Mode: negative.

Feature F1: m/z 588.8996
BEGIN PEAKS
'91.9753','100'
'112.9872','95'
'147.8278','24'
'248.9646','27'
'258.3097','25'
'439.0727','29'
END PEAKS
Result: Likely inorganic or metal-containing ion. This scan alone may not settle the call. Retention 24.3 min. Collision energy 27.5.

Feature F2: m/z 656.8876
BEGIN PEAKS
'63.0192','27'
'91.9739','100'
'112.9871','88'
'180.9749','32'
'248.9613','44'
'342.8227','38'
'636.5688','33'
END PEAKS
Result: Likely inorganic or metal-containing ion. Retention 24.3 min. Collision energy 27.5.

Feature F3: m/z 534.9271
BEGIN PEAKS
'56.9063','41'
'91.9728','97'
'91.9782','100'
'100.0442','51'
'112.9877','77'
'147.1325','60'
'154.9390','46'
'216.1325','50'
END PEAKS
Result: Likely inorganic or metal-containing ion. Retention 24.4 min. Collision energy 27.5.

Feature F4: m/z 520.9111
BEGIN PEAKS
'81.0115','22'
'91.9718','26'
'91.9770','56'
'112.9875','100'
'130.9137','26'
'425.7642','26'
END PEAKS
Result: Likely inorganic or metal-containing ion. This scan alone may not settle the call. Retention 24.5 min. Collision energy 27.5.

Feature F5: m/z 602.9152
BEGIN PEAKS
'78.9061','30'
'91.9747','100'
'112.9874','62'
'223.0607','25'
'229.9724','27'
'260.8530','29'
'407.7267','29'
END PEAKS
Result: Likely inorganic or metal-containing ion. Retention 24.6 min. Collision energy 27.5.

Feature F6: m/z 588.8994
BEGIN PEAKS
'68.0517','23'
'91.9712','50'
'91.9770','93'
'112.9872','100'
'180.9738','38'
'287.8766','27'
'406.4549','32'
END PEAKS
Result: Likely inorganic or metal-containing ion. Retention 24.6 min. Collision energy 27.5.

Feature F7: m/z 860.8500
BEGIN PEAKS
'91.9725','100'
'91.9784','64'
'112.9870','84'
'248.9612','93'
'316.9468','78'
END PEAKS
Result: Reads as salt cluster ion (C13H13O26Na12-). Retention 24.6 min. Collision energy 27.5.

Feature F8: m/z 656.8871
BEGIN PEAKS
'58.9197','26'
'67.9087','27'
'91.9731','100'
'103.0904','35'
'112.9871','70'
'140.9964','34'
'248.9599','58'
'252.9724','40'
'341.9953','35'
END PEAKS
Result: Likely inorganic or metal-containing ion. This scan alone may not settle the call. Retention 24.7 min. Collision energy 27.5.

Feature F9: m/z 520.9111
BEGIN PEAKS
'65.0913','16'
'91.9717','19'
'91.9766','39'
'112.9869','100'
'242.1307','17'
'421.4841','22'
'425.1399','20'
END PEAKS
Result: Likely inorganic or metal-containing ion. This scan alone may not settle the call. Retention 24.9 min. Collision energy 27.5.

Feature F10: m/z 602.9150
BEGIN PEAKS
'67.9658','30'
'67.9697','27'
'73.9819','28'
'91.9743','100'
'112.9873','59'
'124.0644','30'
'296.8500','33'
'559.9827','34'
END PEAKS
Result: Likely inorganic or metal-containing ion. Retention 24.9 min. Collision energy 27.5.

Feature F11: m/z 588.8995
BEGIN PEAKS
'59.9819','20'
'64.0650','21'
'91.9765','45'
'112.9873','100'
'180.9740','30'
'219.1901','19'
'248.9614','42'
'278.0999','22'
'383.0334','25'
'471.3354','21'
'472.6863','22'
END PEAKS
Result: Likely inorganic or metal-containing ion. Retention 25.0 min. Collision energy 27.5.

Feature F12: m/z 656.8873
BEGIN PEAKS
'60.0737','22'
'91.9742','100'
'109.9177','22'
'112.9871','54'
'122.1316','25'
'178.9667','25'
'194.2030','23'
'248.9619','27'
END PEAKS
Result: Likely inorganic or metal-containing ion. This scan alone may not settle the call. Retention 25.0 min. Collision energy 27.5.

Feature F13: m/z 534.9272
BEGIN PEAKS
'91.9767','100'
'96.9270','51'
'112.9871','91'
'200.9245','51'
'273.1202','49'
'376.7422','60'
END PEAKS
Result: Likely inorganic or metal-containing ion. Retention 25.2 min. Collision energy 27.5.

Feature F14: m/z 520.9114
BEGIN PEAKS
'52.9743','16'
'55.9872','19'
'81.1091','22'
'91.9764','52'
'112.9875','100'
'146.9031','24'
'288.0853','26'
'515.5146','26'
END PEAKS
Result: Likely inorganic or metal-containing ion. Retention 25.2 min. Collision energy 27.5.

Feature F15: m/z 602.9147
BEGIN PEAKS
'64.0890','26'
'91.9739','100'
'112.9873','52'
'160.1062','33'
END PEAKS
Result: Likely inorganic or metal-containing ion. Retention 25.3 min. Collision energy 27.5.

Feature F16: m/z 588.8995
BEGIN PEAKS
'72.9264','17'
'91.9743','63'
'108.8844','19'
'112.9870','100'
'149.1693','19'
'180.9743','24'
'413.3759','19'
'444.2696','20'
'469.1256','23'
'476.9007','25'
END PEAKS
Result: Likely inorganic or metal-containing ion. Retention 25.3 min. Collision energy 27.5.

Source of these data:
Sample origin: Mus musculus
Mass spectrometer: Thermo Q Exactive Orbitrap
Sample: material: blood plasma; medium: high-fat diet; treatment: vehicle; chromatography: Reversed phase; Thermo Acclaim C30 (150 x 2.1mm,3um); diet: HFD; sample source: Plasma
Project: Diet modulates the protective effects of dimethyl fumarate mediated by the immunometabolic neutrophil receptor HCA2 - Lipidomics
